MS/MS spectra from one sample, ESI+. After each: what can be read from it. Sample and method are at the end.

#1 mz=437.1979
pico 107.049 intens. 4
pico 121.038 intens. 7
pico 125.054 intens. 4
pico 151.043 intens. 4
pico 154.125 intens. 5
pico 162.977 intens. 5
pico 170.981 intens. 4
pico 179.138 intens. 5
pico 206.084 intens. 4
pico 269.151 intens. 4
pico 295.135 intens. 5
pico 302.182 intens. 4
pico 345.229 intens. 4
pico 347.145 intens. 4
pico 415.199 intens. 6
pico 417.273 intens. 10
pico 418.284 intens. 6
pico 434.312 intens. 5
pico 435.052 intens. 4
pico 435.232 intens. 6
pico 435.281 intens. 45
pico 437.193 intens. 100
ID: Best ion formula, uncertain: C22H27FN4NaO3+. Another ion of the same compound would help confirm this. Retention 5.2 min.

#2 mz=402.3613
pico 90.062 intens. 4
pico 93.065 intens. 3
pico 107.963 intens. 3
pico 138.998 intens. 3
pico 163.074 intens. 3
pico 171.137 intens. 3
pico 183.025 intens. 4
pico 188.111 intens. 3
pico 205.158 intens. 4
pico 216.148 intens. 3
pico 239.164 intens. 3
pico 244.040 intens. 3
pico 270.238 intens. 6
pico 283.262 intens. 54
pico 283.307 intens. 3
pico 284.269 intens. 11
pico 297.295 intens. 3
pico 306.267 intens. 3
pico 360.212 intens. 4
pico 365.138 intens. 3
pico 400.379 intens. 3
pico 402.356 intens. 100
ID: [M]+ of C23H48NO4; a weak lead is 2-hexadecanoyloxyethyl-bis(2-hydroxyethyl)-methylazanium, CCCCCCCCCCCCCCCC(=O)OCC[N+](C)(CCO)CCO or something close to it. A better scan would help confirm this. Retention 5.9 min.
Structure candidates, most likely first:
  0.62 2-hexadecanoyloxyethyl-bis(2-hydroxyethyl)-methylazanium, CCCCCCCCCCCCCCCC(=O)OCC[N+](C)(CCO)CCO as [M]+
  0.03 2-[2-[2-(methylamino)ethoxy]ethoxy]ethyl hexadecanoate, CCCCCCCCCCCCCCCC(=O)OCCOCCOCCNC as [M+H]+
  0.35 none of these
Peak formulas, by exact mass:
  402.356: C23H48NO4+ (precursor)
  283.262: C18H35O2+
  205.158: C14H21O+
  171.137: C10H19O2+

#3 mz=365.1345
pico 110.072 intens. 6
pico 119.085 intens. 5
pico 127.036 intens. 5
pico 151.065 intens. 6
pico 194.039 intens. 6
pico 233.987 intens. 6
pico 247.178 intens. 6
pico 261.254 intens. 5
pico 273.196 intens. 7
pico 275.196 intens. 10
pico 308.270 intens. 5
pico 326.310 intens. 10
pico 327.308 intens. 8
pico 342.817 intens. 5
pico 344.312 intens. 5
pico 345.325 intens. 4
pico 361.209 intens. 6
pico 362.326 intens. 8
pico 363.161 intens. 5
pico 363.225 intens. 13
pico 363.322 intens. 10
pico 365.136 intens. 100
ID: The ion is C20H22NaO5+. Another ion of the same compound would help confirm this. Retention 5.2 min.

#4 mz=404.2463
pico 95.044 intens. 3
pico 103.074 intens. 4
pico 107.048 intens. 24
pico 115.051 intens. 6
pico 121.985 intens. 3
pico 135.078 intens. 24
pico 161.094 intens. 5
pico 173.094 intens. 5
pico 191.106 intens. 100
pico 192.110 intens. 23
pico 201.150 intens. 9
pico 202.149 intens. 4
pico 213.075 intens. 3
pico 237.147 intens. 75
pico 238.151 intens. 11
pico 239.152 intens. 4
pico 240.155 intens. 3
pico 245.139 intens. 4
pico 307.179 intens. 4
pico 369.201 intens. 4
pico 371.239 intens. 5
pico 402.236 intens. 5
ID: Best ion formula, uncertain: C23H34NO5+. A better scan would help confirm this. Retention 5.5 min.
Peak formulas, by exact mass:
  369.201: C23H29O4+ (loss of H2O + NH3)
  237.147: C14H21O3+
  191.106: C12H15O2+
  173.094: C12H13O+
  161.094: C11H13O+
  135.078: C9H11O+
  107.048: C7H7O+

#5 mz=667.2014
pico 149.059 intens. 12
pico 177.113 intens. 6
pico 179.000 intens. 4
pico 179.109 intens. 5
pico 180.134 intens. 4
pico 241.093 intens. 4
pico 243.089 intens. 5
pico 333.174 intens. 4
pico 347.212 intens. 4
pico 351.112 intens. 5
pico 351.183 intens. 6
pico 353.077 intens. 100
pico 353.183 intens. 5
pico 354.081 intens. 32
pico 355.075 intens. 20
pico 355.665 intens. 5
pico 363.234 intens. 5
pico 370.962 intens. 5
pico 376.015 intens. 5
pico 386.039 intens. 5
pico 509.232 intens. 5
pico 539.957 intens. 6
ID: Best ion formula, uncertain: C32H36NaO14+. A better scan would help confirm this. Retention 5.4 min.
Peak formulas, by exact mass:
  353.183: C24H26NaO+
  241.093: C8H17O8+
  149.059: C9H9O2+

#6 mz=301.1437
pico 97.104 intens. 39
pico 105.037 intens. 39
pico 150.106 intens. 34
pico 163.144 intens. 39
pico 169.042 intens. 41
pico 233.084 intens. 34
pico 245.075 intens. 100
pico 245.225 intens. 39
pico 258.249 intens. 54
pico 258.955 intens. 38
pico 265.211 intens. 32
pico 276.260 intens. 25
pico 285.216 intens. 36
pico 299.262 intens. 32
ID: Best ion formula, uncertain: C16H22NaO4+. A better scan would help confirm this. Retention 6.2 min.

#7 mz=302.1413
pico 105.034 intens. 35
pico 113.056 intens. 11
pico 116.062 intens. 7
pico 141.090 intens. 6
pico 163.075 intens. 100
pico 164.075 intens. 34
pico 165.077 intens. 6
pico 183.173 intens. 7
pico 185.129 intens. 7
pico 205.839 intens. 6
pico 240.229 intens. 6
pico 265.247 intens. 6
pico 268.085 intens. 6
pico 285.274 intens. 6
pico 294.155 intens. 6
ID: Best ion formula, uncertain: C17H20NO4+. Another ion of the same compound would help confirm this. Retention 5.8 min.
Peak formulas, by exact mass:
  163.075: C10H11O2+
  141.090: C8H13O2+
  105.034: C7H5O+

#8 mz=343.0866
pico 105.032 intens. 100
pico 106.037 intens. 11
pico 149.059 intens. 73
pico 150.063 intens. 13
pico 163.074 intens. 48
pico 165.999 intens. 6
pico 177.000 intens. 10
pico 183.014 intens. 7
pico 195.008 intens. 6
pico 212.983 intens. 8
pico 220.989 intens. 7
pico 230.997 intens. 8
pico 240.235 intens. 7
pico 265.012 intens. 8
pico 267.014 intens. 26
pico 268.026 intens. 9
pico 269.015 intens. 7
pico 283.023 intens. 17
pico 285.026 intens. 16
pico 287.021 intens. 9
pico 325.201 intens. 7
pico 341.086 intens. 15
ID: Probably not a sample metabolite as such: calcium adduct ion, CaC14H23O5S+. Retention 5.4 min.

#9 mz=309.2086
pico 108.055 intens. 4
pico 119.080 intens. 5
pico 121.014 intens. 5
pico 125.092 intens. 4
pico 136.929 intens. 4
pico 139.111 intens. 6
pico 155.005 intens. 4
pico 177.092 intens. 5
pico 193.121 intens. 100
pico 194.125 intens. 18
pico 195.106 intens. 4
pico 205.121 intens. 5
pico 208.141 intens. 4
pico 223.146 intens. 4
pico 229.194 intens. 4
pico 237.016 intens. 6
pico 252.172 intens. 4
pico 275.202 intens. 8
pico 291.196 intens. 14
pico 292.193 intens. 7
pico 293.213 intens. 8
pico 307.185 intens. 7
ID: A weak lead: FA 18:4;O2, C18H28O4, [M+H]+. Retention 5.7 min.
Peak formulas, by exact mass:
  291.196: C18H27O3+ (loss of H2O)
  229.194: C17H25+ (loss of CH4O4)
  223.146: C17H19+ (loss of CH10O4)
  205.121: C13H17O2+
  193.121: C12H17O2+
  177.092: C11H13O2+
  139.111: C9H15O+

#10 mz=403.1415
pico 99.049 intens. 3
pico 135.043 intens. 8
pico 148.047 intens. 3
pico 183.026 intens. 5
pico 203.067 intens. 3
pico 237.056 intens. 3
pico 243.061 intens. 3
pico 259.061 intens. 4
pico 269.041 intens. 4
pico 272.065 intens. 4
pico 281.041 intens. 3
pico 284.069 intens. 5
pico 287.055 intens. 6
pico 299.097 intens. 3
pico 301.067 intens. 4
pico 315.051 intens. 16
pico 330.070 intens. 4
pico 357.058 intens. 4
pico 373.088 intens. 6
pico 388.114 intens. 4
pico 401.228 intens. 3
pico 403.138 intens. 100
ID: Best ion formula, uncertain: C21H23O8+. A better scan would help confirm this. Retention 5.1 min.
Structure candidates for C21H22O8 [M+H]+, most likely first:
  0.14 Nobiletin, COc1ccc(-c2cc(=O)c3c(OC)c(OC)c(OC)c(OC)c3o2)cc1OC
  0.08 COc1ccc(OC)c(-c2cc(=O)c3c(OC)c(OC)c(OC)c(OC)c3o2)c1
  0.78 none of these
Peak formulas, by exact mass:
  403.138: C21H23O8+ (precursor)
  373.088: C19H17O8+ (loss of C2H6)
  315.051: C16H11O7+ (loss of C5H12O)
  301.067: C16H13O6+
  287.055: C15H11O6+
  269.041: C15H9O5+
  259.061: C14H11O5+
  243.061: C14H11O4+
  203.067: C12H11O3+
  183.026: C8H7O5+
  135.043: C8H7O2+

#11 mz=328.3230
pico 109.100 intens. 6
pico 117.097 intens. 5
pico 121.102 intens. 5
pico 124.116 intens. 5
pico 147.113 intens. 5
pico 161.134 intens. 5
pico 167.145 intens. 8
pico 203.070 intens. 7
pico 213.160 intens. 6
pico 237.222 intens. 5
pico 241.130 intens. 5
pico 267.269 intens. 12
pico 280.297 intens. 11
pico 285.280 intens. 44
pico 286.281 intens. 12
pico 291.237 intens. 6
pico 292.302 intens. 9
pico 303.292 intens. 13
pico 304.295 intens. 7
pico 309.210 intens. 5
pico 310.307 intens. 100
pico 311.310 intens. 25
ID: Best ion formula, uncertain: C20H42NO2+. Retention 5.9 min.
Structure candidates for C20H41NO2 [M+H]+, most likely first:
  0.07 NAE 18:0, CCCCCCCCCCCCCCCCCC(=O)NCCO
  0.06 N,N-Dimethylsphingosine, CCCCCCCCCCCCCC=CC(O)C(CO)N(C)C
  0.05 6-(tetradecylamino)hexanoic acid, CCCCCCCCCCCCCCNCCCCCC(=O)O
  0.82 none of these
Peak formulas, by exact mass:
  310.307: C20H40NO+ (loss of H2O)
  285.280: C18H37O2+ (loss of C2H5N)
  280.297: C19H38N+ (loss of CH4O2)
  267.269: C18H35O+ (loss of C2H7NO)
  121.102: C9H13+
  109.100: C8H13+

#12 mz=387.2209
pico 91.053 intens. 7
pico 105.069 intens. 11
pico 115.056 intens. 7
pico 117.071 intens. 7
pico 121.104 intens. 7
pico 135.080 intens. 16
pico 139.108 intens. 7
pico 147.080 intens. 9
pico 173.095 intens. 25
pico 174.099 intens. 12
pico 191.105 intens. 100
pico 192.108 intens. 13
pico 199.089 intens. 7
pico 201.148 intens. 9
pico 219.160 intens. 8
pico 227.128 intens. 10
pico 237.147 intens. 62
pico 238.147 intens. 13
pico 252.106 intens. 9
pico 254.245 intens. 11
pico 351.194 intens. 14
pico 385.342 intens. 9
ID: Ion C23H31O5+, likely [M+H]+ of C23H30O5; structure open. Retention 5.5 min.
Structure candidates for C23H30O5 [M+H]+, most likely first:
  0.38 CCOCC(O)COc1ccc(C(C)(C)c2ccc(OCC3CO3)cc2)cc1
  0.62 none of these
Peak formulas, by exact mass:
  351.194: C23H27O3+ (loss of 2 H2O)
  237.147: C14H21O3+
  227.128: C12H19O4+
  219.160: C11H23O4+
  201.148: C11H21O3+
  191.105: C12H15O2+
  173.095: C12H13O+
  147.080: C10H11O+
  135.080: C9H11O+
  105.069: C8H9+
  91.053: C7H7+

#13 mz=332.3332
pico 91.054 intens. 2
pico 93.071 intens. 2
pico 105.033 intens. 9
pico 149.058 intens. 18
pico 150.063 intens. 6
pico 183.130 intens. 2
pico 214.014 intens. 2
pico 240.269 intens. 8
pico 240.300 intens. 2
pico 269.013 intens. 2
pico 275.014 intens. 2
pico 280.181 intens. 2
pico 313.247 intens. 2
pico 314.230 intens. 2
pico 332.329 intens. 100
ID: Best ion formula, uncertain: C23H42N+. Retention 6.2 min.

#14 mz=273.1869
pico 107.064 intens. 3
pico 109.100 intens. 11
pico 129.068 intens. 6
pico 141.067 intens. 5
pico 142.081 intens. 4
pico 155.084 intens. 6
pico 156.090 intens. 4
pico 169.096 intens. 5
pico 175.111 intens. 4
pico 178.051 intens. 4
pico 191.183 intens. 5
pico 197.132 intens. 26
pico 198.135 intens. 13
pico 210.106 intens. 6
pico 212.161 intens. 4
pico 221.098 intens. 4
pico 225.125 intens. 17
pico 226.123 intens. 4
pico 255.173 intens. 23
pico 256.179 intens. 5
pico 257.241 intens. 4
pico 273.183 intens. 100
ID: Tentatively Galaxolidone, CC1COC(=O)c2cc3c(cc21)C(C)(C)C(C)C3(C)C (C18H24O2, [M+H]+). Retention 6.2 min.
Structure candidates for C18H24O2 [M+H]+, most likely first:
  0.52 Galaxolidone, CC1COC(=O)c2cc3c(cc21)C(C)(C)C(C)C3(C)C
  0.48 none of these
Peak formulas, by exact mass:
  273.183: C18H25O2+ (precursor)
  255.173: C18H23O+ (loss of H2O)
  225.125: C16H17O+ (loss of C2H8O)
  197.132: C15H17+ (loss of C3H8O2)
  175.111: C12H15O+ (loss of C6H10O)
  155.084: C12H11+
  129.068: C10H9+
  109.100: C8H13+

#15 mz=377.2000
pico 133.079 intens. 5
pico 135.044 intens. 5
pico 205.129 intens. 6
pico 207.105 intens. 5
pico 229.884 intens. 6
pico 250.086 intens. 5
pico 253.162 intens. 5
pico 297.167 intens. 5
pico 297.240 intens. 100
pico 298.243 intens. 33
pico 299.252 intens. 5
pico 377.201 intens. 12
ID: Ion C16H34NaO6S+, likely [M+Na]+ of C16H34O6S; structure open. Retention 6.2 min.
Structure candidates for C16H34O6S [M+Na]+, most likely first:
  0.46 2-(2-dodecoxyethoxy)ethyl hydrogen sulfate, CCCCCCCCCCCCOCCOCCOS(=O)(=O)O
  0.54 none of these
Peak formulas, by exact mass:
  297.240: C16H34NaO3+ (loss of SO3)
  207.105: C9H19O3S+
  135.044: C8H7O2+

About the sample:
Organism: Homo sapiens
MS platform: maXis
Sample: material: skin swab
Dataset: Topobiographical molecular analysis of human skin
